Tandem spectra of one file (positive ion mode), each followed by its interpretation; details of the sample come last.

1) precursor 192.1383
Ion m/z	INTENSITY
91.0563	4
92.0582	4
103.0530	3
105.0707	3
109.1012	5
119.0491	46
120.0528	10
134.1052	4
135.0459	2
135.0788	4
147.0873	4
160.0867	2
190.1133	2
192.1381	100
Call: Composition C12H18NO+; not identified further. A better scan would help confirm this. Observed at 193 s.
Annotated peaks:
192.1381 C12H18NO+ (precursor)
119.0491 C8H7O+ (C4H11N lost)
109.1012 C8H13+ (C4H5NO lost)
105.0707 C8H9+ (C4H9NO lost)

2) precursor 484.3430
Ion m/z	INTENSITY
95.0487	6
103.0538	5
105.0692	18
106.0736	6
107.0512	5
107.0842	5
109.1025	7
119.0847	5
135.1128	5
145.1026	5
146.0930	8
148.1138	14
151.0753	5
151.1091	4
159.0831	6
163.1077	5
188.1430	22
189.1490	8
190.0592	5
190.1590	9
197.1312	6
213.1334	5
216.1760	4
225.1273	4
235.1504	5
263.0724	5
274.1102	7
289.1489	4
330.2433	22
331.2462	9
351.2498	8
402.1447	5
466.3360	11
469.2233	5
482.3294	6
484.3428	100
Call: Best ion formula, uncertain: C30H46NO4+. Observed at 193 s.

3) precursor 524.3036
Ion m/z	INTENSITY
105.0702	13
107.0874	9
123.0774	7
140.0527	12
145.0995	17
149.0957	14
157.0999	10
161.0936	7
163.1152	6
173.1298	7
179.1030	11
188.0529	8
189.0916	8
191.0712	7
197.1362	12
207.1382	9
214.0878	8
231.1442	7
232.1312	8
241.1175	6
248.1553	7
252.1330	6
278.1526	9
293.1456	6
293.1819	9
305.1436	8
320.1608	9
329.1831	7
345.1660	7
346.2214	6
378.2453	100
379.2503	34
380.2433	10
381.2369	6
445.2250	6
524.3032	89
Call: Neutral losses: C6H10O4 to 378.2453. Small ions: 105.0702 C8H9+. Observed at 194 s.

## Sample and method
Organism or sample type: Cyanobacteria
Instrument: maXis
Dataset: Cyanobacteria Plate 32 33 34
